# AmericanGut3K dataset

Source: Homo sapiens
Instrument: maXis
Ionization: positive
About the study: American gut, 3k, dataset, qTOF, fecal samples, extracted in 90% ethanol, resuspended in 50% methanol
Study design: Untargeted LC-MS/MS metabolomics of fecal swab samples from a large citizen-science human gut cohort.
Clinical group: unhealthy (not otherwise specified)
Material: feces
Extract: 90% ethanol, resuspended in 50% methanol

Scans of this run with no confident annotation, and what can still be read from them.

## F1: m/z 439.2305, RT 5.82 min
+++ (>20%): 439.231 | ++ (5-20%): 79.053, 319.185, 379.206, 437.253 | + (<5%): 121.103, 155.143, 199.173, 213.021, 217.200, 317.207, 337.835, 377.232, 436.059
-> Tentative composition C21H36NaO8+.

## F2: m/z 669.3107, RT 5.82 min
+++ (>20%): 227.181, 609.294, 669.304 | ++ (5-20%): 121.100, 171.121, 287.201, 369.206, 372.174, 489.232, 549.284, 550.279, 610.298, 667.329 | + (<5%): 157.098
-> Tentative composition C31H50NaO14+. A better scan would help confirm this.

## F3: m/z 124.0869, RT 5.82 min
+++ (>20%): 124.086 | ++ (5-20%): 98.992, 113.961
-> The ion is C6H10N3+. A better scan would help confirm this.

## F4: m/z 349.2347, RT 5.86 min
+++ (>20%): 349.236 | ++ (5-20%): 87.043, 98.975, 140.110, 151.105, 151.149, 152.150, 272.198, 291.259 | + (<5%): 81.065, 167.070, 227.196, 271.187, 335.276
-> Tentative composition C21H33O4+. A better scan would help confirm this.

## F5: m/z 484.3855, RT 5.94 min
+++ (>20%): 89.060 [C4H9O2+], 133.086 [C6H13O3+], 327.200 [C14H31O8+], 467.361, 468.360, 484.386 [precursor] | ++ (5-20%): 100.090, 177.087, 177.112 [C8H17O4+], 185.191, 287.200, 328.200, 367.335, 385.183
-> Tentative composition C24H54NO8+. A better scan would help confirm this.
Ranked candidates for C24H50O8 [M+NH4]+: CCCCCCCCCCOCCOCCOCCOCCOCCOCCOCCO 0.24; other 0.76

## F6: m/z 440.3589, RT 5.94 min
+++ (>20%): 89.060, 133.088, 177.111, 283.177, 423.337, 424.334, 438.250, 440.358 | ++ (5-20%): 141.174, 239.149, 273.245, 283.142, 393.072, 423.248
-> Tentative composition C22H50NO7+. A better scan would help confirm this.

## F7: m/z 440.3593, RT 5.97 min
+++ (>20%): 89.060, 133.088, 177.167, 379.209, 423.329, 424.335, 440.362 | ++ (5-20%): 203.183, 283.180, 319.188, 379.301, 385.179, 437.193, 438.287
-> Tentative composition C22H50NO7+. A better scan would help confirm this.

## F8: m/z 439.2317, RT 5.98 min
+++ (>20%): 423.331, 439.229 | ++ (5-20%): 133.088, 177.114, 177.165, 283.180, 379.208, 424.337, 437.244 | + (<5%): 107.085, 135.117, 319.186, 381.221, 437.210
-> Tentative composition C21H36NaO8+. A better scan would help confirm this.

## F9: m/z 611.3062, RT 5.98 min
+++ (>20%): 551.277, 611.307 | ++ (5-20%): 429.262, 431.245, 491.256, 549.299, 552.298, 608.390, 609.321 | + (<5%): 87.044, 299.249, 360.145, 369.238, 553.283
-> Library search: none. Formula: undetermined. Losses from the precursor: C6H12O6 to 431.245. Low-mass fragments fit 87.044 C4H7O2+.

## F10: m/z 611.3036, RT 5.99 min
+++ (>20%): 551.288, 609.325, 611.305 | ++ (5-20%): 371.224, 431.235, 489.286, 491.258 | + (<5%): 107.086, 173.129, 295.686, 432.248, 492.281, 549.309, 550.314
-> Tentative composition C29H48NaO12+. A better scan would help confirm this.

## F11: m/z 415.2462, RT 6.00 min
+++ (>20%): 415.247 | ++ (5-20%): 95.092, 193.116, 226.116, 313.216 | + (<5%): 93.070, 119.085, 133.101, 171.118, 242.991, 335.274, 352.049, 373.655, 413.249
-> Tentative composition C25H35O5+. A better scan would help confirm this.

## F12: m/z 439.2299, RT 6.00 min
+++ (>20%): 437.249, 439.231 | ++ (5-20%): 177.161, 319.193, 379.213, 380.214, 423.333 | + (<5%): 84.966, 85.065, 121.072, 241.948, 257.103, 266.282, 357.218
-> Tentative composition C21H36NaO8+.

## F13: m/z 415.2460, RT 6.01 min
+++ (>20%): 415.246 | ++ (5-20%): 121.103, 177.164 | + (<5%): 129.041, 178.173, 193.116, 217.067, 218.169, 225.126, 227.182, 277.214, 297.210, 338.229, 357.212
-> Tentative composition C25H35O5+. A better scan would help confirm this.

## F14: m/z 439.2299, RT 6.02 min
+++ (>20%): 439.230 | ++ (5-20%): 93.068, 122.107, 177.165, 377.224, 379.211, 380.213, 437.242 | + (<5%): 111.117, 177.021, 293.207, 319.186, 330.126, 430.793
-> Tentative composition C21H36NaO8+.

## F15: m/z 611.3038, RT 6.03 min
+++ (>20%): 551.281 [C27H44NaO10+ (C2H4O2 lost)], 611.304 [precursor] | ++ (5-20%): 133.099, 431.244, 491.264 [C27H39O8+], 492.271, 552.282, 609.328 | + (<5%): 120.092, 371.208 [C19H31O7+], 385.196 [C21H30NaO5+], 429.268 [C19H41O10+], 549.298, 553.282
-> Tentative composition C29H48NaO12+.

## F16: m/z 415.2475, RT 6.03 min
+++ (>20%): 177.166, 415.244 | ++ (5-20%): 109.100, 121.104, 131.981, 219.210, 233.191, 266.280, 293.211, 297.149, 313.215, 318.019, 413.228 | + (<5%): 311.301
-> Tentative composition C25H35O5+. A better scan would help confirm this.

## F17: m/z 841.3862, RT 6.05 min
+++ (>20%): 839.402, 841.386 [precursor] | ++ (5-20%): 281.170, 329.170, 385.176, 421.242, 482.264, 661.315, 721.338, 781.360 [C39H50N8NaO8+ (C2H4O2 lost)], 782.370 | + (<5%): 129.068, 265.018, 328.060
-> Tentative composition C41H54N8NaO10+. A better scan would help confirm this.

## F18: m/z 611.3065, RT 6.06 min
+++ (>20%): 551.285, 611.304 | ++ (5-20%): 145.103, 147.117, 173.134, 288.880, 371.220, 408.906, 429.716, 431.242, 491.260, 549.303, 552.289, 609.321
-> Tentative composition C29H48NaO12+. A better scan would help confirm this.

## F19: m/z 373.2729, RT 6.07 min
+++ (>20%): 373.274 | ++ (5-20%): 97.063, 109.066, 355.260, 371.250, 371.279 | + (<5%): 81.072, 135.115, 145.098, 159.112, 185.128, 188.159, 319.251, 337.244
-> The ion is C24H37O3+.

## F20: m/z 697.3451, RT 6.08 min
+++ (>20%): 695.372, 697.341 [precursor] | ++ (5-20%): 251.986 [C8H5NaO8+•], 398.240 [C23H35NaO4+•], 457.255 [C25H38NaO6+], 515.298, 575.330 [C25H51O14+], 577.300, 635.342 [C32H52NaO11+ (CH2O3 lost)], 637.325 | + (<5%): 106.071, 199.145, 517.334, 685.657
-> Tentative composition C33H54NaO14+. A better scan would help confirm this.

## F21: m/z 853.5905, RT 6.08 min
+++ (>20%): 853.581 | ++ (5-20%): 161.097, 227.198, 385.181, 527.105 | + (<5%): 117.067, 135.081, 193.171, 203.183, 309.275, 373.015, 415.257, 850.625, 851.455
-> Tentative composition C42H86NaO15+. Another ion of the same compound would help confirm this.

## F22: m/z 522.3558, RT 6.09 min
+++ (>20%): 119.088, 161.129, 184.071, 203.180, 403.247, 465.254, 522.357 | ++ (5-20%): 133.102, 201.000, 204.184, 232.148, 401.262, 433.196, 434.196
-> The ion is C26H53NO7P+. A better scan would help confirm this.

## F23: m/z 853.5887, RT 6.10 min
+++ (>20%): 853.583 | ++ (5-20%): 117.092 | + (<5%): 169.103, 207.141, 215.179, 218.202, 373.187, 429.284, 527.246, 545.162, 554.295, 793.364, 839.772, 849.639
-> Tentative composition C42H86NaO15+. Another ion of the same compound would help confirm this.

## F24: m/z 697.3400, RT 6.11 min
+++ (>20%): 695.363, 697.340 [precursor] | ++ (5-20%): 578.301 [C29H47NaO10+•], 637.322 | + (<5%): 117.070 [C9H9+], 164.931, 245.190 [C17H25O+], 397.206 [C17H33O10+], 455.267, 457.255 [C25H38NaO6+], 517.273 [C27H42NaO8+], 577.299, 638.330, 639.296
-> Tentative composition C33H54NaO14+. A better scan would help confirm this.

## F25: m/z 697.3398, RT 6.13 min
+++ (>20%): 637.324 [C33H49O12+ (H5NaO2 lost)], 697.343 [precursor] | ++ (5-20%): 457.258 [C25H38NaO6+], 517.271, 577.299, 638.324 [C31H51NaO12+•], 695.364 | + (<5%): 147.116 [C11H15+], 213.161, 255.217, 397.233 [C23H34NaO4+], 578.299, 635.336 [C32H52NaO11+ (CH2O3 lost)], 654.382
-> Tentative composition C33H54NaO14+.

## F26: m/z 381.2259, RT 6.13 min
+++ (>20%): 321.203 [C17H30NaO4+ (C2H4O2 lost)], 381.227 [precursor] | ++ (5-20%): 109.101 [C8H13+], 147.116 [C11H15+], 229.922, 261.185 [C17H25O2+], 341.227, 359.228 | + (<5%): 81.073, 119.088, 185.023, 246.232, 345.183, 379.233
-> Tentative composition C19H34NaO6+. A better scan would help confirm this.

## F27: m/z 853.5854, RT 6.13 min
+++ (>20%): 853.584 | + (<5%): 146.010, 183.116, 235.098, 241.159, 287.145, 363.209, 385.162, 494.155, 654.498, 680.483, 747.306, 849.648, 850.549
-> Tentative composition C42H86NaO15+. Another ion of the same compound would help confirm this.

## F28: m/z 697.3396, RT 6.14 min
+++ (>20%): 637.320, 695.352, 697.342 [precursor] | ++ (5-20%): 145.101 [C11H13+], 243.188, 255.215, 315.231 [C21H31O2+], 457.258 [C25H38NaO6+], 577.294 [C29H46NaO10+], 578.301, 635.315, 635.361, 638.326, 639.325
-> Tentative composition C33H54NaO14+. A better scan would help confirm this.

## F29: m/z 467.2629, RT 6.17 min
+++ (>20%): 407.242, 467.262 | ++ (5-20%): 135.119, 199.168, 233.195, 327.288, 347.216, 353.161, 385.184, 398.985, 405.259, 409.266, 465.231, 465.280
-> Tentative composition C23H40NaO8+. A better scan would help confirm this.
